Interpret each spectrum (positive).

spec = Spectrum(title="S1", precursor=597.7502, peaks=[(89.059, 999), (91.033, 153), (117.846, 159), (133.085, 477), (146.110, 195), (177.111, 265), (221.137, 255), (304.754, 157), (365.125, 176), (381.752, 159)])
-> No formula scored well. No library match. tR 64 s. CE 35.

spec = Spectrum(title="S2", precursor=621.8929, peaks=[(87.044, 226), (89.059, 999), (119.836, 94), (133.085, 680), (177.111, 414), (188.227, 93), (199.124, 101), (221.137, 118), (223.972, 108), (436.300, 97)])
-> No formula scored well. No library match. The spectrum may be mixed. tR 66 s. CE 35.

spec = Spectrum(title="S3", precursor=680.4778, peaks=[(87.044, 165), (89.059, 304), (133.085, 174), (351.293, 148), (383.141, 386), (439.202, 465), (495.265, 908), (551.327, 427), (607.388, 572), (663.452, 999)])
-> [M+NH4]+ of C42H63O4P; best candidate, uncertain: Tris(2,4-di-tert-butylphenyl)phosphate, CC(C)(C)c1ccc(OP(=O)(Oc2ccc(C(C)(C)C)cc2C(C)(C)C)Oc2ccc(C(C)(C)C)cc2C(C)(C)C)c(C(C)(C)C)c1. Confidence 0.50. tR 66 s. CE 35.
Candidates for C42H63O4P [M+NH4]+, with the chance of each: Tris(2,4-di-tert-butylphenyl)phosphate, CC(C)(C)c1ccc(OP(=O)(Oc2ccc(C(C)(C)C)cc2C(C)(C)C)Oc2ccc(C(C)(C)C)cc2C(C)(C)C)c(C(C)(C)C)c1: 0.50; not listed: 0.50
Assigned peaks: 663.452 C42H64O4P+ (loss of NH3); 607.388 C38H56O4P+ (loss of C4H11N); 551.327 C34H48O4P+; 495.265 C30H40O4P+; 439.202 C26H32O4P+

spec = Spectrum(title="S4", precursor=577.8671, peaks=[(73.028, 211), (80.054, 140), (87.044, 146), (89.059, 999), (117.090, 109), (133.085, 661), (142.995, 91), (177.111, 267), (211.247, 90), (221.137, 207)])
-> No formula scored well. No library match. The spectrum may be mixed. tR 67 s. CE 35.

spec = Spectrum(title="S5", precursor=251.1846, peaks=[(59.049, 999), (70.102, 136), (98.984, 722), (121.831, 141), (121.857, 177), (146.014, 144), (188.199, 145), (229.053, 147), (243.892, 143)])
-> Best ion formula, uncertain: C12H27O5+. Much of the strong signal is not assigned to this ion. tR 68 s. CE 35.

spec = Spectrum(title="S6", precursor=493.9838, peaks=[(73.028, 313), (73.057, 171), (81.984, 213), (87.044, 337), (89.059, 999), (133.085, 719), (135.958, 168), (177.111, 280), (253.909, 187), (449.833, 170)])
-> No formula scored well. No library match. The spectrum may be mixed. tR 68 s. CE 35.

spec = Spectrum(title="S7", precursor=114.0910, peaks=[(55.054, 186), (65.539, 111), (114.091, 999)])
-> Composition C6H12NO+; not identified further. This scan alone may not settle the call. Confidence 0.98. tR 70 s. CE 35.
Assigned peaks: 114.091 C6H12NO+ (precursor); 55.054 C4H7+ (loss of C2H5NO)

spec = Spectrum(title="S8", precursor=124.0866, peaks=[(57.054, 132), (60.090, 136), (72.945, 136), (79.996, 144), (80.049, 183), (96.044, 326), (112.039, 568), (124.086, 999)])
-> Best ion formula, uncertain: C6H10N3+. This scan alone may not settle the call. The spectrum may be mixed. tR 70 s. CE 35.

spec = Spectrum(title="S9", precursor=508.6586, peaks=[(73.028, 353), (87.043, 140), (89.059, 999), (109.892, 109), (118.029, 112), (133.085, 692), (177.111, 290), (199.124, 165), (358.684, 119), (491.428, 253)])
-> No formula scored well. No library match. The spectrum may be mixed. tR 71 s. CE 35.

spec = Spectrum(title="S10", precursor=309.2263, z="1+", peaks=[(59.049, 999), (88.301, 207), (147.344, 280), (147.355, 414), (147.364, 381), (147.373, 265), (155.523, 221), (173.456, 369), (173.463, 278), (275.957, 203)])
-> [M+H]+ of C15H32O6; best candidate, uncertain: PPG (5), CC(O)COC(C)COC(C)COC(C)COC(C)CO. Much of the strong signal is not assigned to this ion. tR 71 s. CE 35.

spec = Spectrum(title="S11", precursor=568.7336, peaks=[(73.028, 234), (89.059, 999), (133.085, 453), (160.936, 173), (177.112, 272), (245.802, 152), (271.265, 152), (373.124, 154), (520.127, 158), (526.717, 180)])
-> No formula scored well. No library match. The spectrum may be mixed. tR 74 s. CE 35.

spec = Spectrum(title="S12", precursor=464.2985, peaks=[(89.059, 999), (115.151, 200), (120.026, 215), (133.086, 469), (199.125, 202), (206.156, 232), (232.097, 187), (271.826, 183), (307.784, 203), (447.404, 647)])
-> Best ion formula, uncertain: C26H42NO6+. This scan alone may not settle the call. Much of the strong signal is not assigned to this ion. The spectrum may be mixed. tR 76 s. CE 35.

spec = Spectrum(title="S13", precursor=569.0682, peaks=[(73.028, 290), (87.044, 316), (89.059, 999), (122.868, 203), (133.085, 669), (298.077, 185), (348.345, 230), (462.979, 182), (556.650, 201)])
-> No formula scored well. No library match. The spectrum may be mixed. tR 76 s. CE 35.

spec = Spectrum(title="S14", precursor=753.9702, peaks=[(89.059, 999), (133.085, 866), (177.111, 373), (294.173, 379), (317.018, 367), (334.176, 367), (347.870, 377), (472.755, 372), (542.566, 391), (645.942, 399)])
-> No formula scored well. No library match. The spectrum may be mixed. tR 79 s. CE 35.

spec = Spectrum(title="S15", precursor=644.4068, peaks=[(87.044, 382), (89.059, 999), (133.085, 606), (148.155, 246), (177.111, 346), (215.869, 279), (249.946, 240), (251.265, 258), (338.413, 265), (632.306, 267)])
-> No formula scored well. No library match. The spectrum may be mixed. tR 79 s. CE 35.

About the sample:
Sample origin: Homo sapiens
Acquired on: Obitrap ID-X Tribrid
Sample metadata: decomposition stage: Fresh; method: HILIC, positive ESI, metabolomics; clinical group: deceased body donor; material: tibial bone; time: 2-10 days (fresh, pre-placement)
Project: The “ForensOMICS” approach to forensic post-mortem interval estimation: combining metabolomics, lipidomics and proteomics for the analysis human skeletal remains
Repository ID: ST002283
